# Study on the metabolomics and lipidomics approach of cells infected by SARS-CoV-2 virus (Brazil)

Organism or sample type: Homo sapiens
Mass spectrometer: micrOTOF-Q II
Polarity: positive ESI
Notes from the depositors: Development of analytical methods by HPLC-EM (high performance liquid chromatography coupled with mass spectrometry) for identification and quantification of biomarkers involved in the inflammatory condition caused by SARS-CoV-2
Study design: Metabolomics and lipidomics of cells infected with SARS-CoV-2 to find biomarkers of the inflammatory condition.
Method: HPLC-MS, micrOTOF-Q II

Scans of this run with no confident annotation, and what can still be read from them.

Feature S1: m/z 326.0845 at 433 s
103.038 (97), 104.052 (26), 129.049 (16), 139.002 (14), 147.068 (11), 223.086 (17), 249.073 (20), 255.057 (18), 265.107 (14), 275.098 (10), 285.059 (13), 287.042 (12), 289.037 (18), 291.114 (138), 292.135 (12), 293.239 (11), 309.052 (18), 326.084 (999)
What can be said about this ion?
Tentatively Midazolam, Cc1ncc2n1-c1ccc(Cl)cc1C(c1ccccc1F)=NC2 (C18H13ClFN3, [M+H]+).

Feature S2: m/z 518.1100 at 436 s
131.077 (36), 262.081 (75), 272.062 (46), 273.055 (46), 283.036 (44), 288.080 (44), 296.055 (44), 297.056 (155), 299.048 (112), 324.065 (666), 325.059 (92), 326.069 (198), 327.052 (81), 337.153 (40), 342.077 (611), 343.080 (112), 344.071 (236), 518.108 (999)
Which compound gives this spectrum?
Likely formula C24H21ClFN3O7 ([M+H]+, ion C24H22ClFN3O7+). A better scan would help confirm this.
Annotated peaks: 337.153 C20H21N2O3+; 344.071 C21H11FNO3+; 518.108 C24H22ClFN3O7+ (precursor)
Candidates for C24H21ClFN3O7 [M+H]+, with the chance of each: 1-hydroxymidazolam beta-glucuronide, O=C(O)C1OC(OCc2ncc3n2-c2ccc(Cl)cc2C(c2ccccc2F)=NC3)C(O)C(O)C1O 0.24; 4-hydroxymidazolam beta-glucuronide, Cc1ncc2n1-c1ccc(Cl)cc1C(c1ccccc1F)=NC2OC1OC(C(=O)O)C(O)C(O)C1O 0.10; O=C(O)C1OC(OCc2cnc3n2-c2ccc(Cl)cc2C(c2ccccc2F)=NC3)C(O)C(O)C1O 0.05; none of these 0.61

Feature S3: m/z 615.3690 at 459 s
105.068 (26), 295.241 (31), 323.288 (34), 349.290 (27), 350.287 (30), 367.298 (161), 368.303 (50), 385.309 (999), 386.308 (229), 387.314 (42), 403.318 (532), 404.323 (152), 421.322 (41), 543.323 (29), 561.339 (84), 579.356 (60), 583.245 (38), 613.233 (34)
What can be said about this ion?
Likely formula C32H54O11 ([M+H]+, ion C32H55O11+). Likely class: Steroids and steroid derivatives.
Annotated peaks: 385.309 C26H41O2+; 403.318 C26H43O3+; 561.339 C32H49O8+ (3 H2O lost)

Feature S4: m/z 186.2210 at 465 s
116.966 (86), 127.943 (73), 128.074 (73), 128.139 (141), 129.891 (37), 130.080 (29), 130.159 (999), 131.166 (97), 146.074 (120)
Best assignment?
The ion is C12H28N+. Likely class: Organonitrogen compounds. A better scan would help confirm this.
Annotated peaks: 130.159 C8H20N+ (C4H8 lost)

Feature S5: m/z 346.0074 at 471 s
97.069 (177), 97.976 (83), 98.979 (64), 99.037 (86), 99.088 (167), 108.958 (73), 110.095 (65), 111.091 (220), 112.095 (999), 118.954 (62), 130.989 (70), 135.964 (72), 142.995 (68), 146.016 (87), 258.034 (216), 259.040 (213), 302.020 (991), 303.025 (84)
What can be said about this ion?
Neutral losses: CO2 to 302.020. Fragments with one fitting formula: 111.091 C6H11N2+. Formula: undetermined. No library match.

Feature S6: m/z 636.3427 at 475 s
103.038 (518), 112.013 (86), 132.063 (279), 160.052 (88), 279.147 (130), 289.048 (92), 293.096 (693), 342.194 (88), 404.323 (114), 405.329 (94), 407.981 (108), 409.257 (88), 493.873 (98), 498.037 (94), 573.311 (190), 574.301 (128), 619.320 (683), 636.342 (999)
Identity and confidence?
Neutral losses: NH3 to 619.320. Fragments with one fitting formula: 103.038 C4H7O3+. Formula: undetermined. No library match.

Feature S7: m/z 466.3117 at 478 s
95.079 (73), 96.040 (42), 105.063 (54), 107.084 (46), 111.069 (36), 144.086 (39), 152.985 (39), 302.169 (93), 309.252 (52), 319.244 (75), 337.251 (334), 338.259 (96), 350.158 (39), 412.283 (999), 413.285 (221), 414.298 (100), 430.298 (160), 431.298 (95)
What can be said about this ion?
Tentatively glycocholic acid, CC(CCC(=O)NCC(=O)O)C1CCC2C3C(O)CC4CC(O)CCC4(C)C3CC(O)C12C (C26H43NO6, [M+H]+). Likely class: Steroids and steroid derivatives.
Annotated peaks: 107.084 C8H11+; 319.244 C17H35O5+; 337.251 C24H33O+; 412.283 C26H38NO3+ (3 H2O lost)
Candidates for C26H43NO6 [M+H]+, with the chance of each: glycocholic acid, CC(CCC(=O)NCC(=O)O)C1CCC2C3C(O)CC4CC(O)CCC4(C)C3CC(O)C12C 0.55; CC(CCC(=O)NCC(=O)O)C1CCC2C3(O)CCC4CC(O)CCC4(C)C3CC(O)C12C 0.12; none of these 0.33

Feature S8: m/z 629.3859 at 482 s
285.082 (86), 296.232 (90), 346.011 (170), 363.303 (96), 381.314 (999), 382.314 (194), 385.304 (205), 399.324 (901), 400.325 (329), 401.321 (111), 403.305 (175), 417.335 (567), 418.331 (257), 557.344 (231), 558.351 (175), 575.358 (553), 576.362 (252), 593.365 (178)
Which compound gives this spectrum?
Likely formula C33H56O11 ([M+H]+, ion C33H57O11+). Likely class: Steroids and steroid derivatives.
Annotated peaks: 285.082 C9H17O10+; 399.324 C27H43O2+; 403.305 C22H43O6+; 417.335 C27H45O3+; 557.344 C33H49O7+ (H8O4 lost); 558.351 C33H50O7+•; 575.358 C33H51O8+ (3 H2O lost); 593.365 C33H53O9+ (2 H2O lost)

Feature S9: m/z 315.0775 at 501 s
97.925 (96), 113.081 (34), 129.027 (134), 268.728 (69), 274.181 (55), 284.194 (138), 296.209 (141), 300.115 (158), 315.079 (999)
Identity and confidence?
The ion is C10H16N2NaO8+. Another ion of the same compound would help confirm this.

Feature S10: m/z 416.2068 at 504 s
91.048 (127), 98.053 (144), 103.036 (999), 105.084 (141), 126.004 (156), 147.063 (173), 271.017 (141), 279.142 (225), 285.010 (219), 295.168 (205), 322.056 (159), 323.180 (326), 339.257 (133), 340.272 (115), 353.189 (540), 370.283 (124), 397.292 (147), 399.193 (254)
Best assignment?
Formula: undetermined. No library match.

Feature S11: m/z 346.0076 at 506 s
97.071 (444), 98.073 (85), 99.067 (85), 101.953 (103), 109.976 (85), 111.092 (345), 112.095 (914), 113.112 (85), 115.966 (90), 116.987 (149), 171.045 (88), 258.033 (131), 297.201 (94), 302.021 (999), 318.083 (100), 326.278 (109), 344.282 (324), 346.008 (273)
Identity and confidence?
Neutral losses: CO2 to 302.021. Fragments with one fitting formula: 111.092 C6H11N2+. Formula: undetermined. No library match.

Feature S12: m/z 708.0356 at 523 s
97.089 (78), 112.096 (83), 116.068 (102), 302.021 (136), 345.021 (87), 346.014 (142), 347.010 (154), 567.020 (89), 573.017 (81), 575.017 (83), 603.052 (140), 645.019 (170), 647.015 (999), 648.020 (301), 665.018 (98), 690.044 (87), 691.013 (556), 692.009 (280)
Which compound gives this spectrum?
Neutral losses: NH3 to 691.013. Formula: undetermined. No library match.

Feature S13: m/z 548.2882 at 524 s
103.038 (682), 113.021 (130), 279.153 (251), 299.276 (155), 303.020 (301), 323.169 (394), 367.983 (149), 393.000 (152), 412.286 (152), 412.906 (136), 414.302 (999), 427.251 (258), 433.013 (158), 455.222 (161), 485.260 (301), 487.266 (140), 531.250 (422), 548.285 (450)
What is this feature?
Fragments with one fitting formula: 103.038 C4H7O3+. Formula: undetermined. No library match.

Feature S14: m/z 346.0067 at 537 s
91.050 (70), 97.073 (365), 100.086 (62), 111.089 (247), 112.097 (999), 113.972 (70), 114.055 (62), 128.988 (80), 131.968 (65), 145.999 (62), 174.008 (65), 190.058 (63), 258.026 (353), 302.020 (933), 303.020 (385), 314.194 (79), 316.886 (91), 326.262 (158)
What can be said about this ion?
Neutral losses: CO2 to 302.020. Fragments with one fitting formula: 114.055 C5H8NO2+, 100.086 C4H10N3+. Formula: undetermined. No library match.

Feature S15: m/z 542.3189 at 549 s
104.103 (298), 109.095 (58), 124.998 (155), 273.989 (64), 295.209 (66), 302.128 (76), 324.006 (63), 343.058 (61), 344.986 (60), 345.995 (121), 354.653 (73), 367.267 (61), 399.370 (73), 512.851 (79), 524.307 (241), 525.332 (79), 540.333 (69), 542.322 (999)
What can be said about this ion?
Best ion formula, uncertain: C28H49NO7P+.

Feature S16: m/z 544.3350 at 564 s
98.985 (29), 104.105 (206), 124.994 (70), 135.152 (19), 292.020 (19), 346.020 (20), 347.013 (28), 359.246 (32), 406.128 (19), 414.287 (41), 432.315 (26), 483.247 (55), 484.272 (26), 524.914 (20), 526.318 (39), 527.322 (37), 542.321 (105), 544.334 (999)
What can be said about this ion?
Best ion formula, uncertain: C28H51NO7P+.

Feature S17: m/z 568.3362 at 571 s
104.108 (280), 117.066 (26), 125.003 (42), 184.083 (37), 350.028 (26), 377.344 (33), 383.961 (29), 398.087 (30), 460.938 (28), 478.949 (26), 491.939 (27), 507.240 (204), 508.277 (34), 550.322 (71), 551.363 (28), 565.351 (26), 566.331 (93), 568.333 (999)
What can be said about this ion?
Probably LPC 22:6, C30H50NO7P, as [M+H]+.

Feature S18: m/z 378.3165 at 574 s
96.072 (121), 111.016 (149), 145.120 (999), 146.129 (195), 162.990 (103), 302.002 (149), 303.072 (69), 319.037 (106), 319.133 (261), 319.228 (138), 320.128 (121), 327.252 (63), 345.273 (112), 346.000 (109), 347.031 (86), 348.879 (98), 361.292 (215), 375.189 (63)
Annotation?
Best ion formula, uncertain: C20H44NO5+. A better scan would help confirm this.

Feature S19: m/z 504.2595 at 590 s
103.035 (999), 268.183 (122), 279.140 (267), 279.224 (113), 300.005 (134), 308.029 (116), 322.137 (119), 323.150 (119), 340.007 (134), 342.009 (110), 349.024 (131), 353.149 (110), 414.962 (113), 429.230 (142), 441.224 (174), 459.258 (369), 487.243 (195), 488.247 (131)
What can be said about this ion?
Neutral losses: C2H5NO2 to 429.230. Formula: undetermined. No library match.

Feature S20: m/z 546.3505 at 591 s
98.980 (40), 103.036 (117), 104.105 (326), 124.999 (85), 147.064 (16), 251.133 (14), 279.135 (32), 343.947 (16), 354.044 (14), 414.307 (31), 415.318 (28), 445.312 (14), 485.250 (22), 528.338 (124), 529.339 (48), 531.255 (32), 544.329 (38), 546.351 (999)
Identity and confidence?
Probably LPC 20:3, C28H52NO7P, as [M+H]+.
Annotated peaks: 104.105 C5H14NO+; 124.999 C2H6O4P+; 147.064 C6H11O4+; 415.318 C27H43O3+; 528.338 C28H51NO6P+ (H2O lost); 546.351 C28H53NO7P+ (precursor)

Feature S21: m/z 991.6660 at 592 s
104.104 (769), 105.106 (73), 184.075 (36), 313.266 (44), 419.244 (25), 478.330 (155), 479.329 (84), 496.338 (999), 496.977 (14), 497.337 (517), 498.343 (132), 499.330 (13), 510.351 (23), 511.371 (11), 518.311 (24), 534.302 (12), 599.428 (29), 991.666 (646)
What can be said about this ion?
Best ion formula, uncertain: C48H101N2O14P2+. Likely class: Glycerophospholipids.

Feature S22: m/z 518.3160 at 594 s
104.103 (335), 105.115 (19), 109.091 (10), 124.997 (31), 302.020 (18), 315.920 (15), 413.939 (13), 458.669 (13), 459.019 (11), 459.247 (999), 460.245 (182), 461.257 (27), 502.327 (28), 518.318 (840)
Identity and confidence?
A weak lead: LPC 16:0, C24H50NO7P, [M+Na]+.
Annotated peaks: 459.247 C21H41NaO7P+ (C3H9N lost); 518.318 C24H50NNaO7P+ (precursor)

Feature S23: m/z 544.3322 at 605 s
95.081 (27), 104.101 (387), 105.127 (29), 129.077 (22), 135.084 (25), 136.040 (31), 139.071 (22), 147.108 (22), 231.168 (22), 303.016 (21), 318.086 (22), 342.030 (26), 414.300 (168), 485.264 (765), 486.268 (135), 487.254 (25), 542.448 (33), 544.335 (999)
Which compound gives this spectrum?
Probably LPC 18:1, C26H52NO7P, as [M+Na]+.
Annotated peaks: 485.264 C23H43NaO7P+ (C3H9N lost); 544.335 C26H52NNaO7P+ (precursor)

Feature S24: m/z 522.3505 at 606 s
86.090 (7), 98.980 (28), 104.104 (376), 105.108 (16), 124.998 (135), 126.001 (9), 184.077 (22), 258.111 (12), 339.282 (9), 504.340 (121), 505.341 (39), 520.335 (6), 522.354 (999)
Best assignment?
The ion is C26H53NO7P+.

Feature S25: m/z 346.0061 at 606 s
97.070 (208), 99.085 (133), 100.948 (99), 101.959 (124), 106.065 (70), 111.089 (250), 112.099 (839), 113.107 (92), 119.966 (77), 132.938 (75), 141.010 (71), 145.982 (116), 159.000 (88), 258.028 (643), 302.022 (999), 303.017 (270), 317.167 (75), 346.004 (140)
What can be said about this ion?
Fragments with one fitting formula: 113.107 C6H13N2+, 106.065 C7H8N+. Formula: undetermined. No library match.
